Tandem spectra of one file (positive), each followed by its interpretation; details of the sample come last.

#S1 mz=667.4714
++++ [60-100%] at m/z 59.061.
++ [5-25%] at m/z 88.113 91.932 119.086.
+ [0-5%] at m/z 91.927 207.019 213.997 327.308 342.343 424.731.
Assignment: Small ions: 119.086 C9H11+, 88.113 C5H14N+, 59.061 C2H7N2+. tR 6.0 min.

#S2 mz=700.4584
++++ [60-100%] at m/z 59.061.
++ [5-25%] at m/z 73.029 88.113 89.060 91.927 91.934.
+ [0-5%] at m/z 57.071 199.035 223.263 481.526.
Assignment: Small ions: 89.060 C4H9O2+, 88.113 C5H14N+, 73.029 C3H5O2+, 59.061 C2H7N2+. tR 6.0 min.

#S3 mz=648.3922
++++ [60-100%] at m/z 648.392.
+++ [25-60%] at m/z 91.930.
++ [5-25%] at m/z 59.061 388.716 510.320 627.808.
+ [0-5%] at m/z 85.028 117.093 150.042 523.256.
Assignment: Small ions: 117.093 C6H13O2+, 59.061 C2H7N2+. tR 6.1 min.

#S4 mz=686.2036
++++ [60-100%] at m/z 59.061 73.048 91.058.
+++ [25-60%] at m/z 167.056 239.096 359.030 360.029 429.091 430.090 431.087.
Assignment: Likely siloxane background ion. Confidence 0.95. tR 6.1 min.

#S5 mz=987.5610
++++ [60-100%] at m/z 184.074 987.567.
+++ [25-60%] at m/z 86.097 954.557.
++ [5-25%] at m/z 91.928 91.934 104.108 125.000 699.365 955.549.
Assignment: Small ions: 104.108 C5H14NO+, 86.097 C5H12N+. tR 6.2 min.

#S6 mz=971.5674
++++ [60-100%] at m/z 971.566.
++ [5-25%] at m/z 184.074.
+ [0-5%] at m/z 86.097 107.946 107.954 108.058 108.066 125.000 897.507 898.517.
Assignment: Small ions: 108.066 C3H10NO3+, 86.097 C5H12N+. tR 6.5 min.

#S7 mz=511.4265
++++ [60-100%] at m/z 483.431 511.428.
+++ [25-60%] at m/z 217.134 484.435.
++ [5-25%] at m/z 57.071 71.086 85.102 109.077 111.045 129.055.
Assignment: Ion formula probably C33H55N2O2+. Confidence 0.74. tR 6.7 min.
Peaks: 57.071: C4H9+; 71.086: C5H11+; 85.102: C6H13+; 109.077: C6H9N2+; 111.045: C6H7O2+; 217.134: C13H17N2O+; 483.431: C32H55N2O+ loss of CO; 511.428: precursor

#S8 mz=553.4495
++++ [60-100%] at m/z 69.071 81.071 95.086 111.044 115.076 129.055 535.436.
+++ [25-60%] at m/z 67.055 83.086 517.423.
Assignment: Small ions: 95.086 C7H11+, 83.086 C6H11+, 81.071 C6H9+, 69.071 C5H9+, 67.055 C5H7+. tR 6.8 min.

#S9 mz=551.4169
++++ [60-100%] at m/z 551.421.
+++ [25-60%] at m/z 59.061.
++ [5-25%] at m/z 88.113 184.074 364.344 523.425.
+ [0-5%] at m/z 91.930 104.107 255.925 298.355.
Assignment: Ion formula probably C28H60N2O6P+. Confidence 0.59. tR 7.0 min.
Peaks: 59.061: C2H7N2+; 88.113: C5H14N+; 104.107: C5H14NO+; 523.425: C27H60N2O5P+ loss of CO; 551.421: precursor
Ranked candidates for C28H59N2O6P [M+H]+: CCCCCCCCCCCCCCCCCC(=O)NCC(COP(=O)([O-])OCC[N+](C)(C)C)OCC (0.12); none of these (0.88)

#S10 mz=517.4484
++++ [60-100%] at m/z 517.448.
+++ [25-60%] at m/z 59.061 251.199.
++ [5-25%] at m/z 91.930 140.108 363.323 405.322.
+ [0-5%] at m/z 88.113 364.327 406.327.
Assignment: Small ions: 88.113 C5H14N+, 59.061 C2H7N2+. tR 7.4 min.

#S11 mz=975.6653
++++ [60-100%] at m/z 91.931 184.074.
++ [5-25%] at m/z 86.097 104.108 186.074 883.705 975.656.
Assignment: Small ions: 104.108 C5H14NO+, 86.097 C5H12N+. tR 7.6 min.

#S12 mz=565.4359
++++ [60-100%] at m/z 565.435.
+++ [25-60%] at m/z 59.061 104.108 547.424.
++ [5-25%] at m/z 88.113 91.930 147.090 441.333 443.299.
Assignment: Small ions: 104.108 C5H14NO+, 88.113 C5H14N+, 59.061 C2H7N2+. Commonly read as 104.108 (choline), though other structures fit. tR 8.9 min.

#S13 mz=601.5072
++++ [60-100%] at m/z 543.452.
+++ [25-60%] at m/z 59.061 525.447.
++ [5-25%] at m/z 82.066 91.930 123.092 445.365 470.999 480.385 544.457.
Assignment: Small ions: 123.092 C7H11N2+, 82.066 C5H8N+, 59.061 C2H7N2+. tR 9.3 min.

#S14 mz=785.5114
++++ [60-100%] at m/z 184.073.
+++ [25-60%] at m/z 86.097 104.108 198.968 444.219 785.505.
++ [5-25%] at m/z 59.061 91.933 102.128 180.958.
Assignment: Small ions: 104.108 C5H14NO+, 102.128 C6H16N+, 86.097 C5H12N+, 59.061 C2H7N2+. Commonly read as 104.108 (choline), though other structures fit. tR 10.4 min.

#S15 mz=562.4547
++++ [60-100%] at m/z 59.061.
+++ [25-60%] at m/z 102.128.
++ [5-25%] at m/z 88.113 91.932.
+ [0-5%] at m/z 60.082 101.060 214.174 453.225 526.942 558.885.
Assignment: Small ions: 102.128 C6H16N+, 88.113 C5H14N+, 59.061 C2H7N2+. tR 10.4 min.

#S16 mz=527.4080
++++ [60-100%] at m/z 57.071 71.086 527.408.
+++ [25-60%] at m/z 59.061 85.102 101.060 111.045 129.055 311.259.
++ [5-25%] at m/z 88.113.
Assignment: Small ions: 88.113 C5H14N+, 85.102 C6H13+, 71.086 C5H11+, 59.061 C2H7N2+, 57.071 C4H9+. Candidate ion formulas, none certain: C29H55N2O6+ (score 0.12, explains 84%). tR 10.6 min.

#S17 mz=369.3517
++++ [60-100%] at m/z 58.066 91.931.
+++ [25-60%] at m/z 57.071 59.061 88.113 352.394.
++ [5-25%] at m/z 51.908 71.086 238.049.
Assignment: Small ions: 88.113 C5H14N+, 71.086 C5H11+, 59.061 C2H7N2+, 58.066 C3H8N+, 57.071 C4H9+. tR 10.9 min.

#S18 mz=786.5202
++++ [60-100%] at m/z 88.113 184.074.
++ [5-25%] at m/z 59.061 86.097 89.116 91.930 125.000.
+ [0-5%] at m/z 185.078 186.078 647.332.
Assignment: Small ions: 88.113 C5H14N+, 86.097 C5H12N+, 59.061 C2H7N2+. tR 11.3 min.

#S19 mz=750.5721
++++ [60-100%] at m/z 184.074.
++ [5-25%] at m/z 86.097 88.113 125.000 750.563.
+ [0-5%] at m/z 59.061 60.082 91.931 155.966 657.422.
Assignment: Small ions: 88.113 C5H14N+, 86.097 C5H12N+. tR 12.0 min.

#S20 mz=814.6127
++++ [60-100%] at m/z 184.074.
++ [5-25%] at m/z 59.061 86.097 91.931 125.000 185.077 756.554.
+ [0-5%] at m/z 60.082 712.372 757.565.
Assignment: Small ions: 86.097 C5H12N+, 59.061 C2H7N2+. tR 12.1 min.

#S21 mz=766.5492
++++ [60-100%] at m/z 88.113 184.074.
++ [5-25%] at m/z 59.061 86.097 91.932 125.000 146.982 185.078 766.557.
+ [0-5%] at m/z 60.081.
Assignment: Small ions: 88.113 C5H14N+, 86.097 C5H12N+, 59.061 C2H7N2+. tR 12.1 min.

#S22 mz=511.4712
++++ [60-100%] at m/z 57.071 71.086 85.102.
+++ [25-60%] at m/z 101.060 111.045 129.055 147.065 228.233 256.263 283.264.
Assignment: Small ions: 85.102 C6H13+, 71.086 C5H11+, 57.071 C4H9+. tR 12.1 min.

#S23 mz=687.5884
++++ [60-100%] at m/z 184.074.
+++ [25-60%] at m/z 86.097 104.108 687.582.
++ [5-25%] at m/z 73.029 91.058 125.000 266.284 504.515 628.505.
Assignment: Small ions: 104.108 C5H14NO+, 86.097 C5H12N+, 73.029 C3H5O2+. Commonly read as 104.108 (choline), though other structures fit. tR 12.3 min.

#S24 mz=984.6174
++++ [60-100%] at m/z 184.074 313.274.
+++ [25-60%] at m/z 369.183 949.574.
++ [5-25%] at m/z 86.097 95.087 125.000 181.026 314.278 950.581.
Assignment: Small ions: 95.087 C7H11+, 86.097 C5H12N+. tR 12.4 min.

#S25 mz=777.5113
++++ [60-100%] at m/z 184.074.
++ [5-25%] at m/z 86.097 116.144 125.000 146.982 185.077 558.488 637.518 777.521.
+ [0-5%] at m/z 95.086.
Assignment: Small ions: 116.144 C7H18N+, 86.097 C5H12N+. tR 12.6 min.

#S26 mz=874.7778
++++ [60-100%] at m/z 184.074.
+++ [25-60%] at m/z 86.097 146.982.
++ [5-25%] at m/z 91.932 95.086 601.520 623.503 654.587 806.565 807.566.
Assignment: Small ions: 95.086 C7H11+, 86.097 C5H12N+. tR 12.7 min.

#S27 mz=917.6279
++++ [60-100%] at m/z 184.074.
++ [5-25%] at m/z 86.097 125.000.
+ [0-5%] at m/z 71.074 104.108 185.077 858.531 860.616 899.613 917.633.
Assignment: Ion formula C48H90N2O12P+; adduct and structure open. This scan alone may not settle the call. Confidence 0.90. tR 12.7 min.
Peaks: 86.097: C5H12N+; 917.633: precursor

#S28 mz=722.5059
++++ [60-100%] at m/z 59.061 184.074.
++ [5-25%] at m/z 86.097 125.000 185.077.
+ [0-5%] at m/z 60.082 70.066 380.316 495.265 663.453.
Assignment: Small ions: 86.097 C5H12N+, 59.061 C2H7N2+. tR 13.5 min.

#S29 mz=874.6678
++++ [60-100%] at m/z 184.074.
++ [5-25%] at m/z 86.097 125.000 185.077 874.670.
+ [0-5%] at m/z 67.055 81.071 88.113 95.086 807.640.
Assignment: Ion C52H93NO7P+, likely [M+H]+ of C52H92NO7P; structure open. Class: Glycerophospholipids. This scan alone may not settle the call. Confidence 0.90. tR 13.7 min.
Peaks: 86.097: C5H12N+; 125.000: C2H6O4P+; 874.670: precursor

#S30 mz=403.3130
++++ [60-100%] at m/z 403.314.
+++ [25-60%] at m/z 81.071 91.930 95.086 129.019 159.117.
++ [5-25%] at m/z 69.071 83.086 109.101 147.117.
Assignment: Small ions: 95.086 C7H11+, 83.086 C6H11+, 81.071 C6H9+, 69.071 C5H9+. tR 14.2 min.

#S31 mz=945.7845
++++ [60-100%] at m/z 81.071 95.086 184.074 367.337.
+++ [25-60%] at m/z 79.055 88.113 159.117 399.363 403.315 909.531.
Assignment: Small ions: 95.086 C7H11+, 88.113 C5H14N+, 81.071 C6H9+, 79.055 C6H7+. tR 14.3 min.

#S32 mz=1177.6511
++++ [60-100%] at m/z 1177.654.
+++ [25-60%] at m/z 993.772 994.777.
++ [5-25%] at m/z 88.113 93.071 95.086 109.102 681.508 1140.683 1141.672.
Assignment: Small ions: 109.102 C8H13+, 95.086 C7H11+, 93.071 C7H9+, 88.113 C5H14N+. tR 14.6 min.

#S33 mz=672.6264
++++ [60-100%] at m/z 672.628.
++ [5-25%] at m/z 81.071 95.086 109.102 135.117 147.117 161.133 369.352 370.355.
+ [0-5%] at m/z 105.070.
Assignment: Small ions: 109.102 C8H13+, 105.070 C8H9+, 95.086 C7H11+, 81.071 C6H9+. Candidate ion formulas, none certain: C44H82NO3+ (score 0.37, explains 94%). tR 15.0 min.

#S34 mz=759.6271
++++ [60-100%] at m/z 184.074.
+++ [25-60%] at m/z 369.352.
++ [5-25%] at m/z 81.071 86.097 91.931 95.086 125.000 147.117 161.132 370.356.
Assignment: Small ions: 95.086 C7H11+, 86.097 C5H12N+, 81.071 C6H9+. tR 16.2 min.

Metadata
Source: Homo sapiens
MS platform: Q-Exactive
Preparation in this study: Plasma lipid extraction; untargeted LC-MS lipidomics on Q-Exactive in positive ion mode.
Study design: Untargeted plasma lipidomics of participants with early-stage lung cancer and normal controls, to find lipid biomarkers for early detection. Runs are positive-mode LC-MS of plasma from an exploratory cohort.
Material: plasma
Method: positive mode LC-MS, Q-Exactive
Clinical group: normal control
Project: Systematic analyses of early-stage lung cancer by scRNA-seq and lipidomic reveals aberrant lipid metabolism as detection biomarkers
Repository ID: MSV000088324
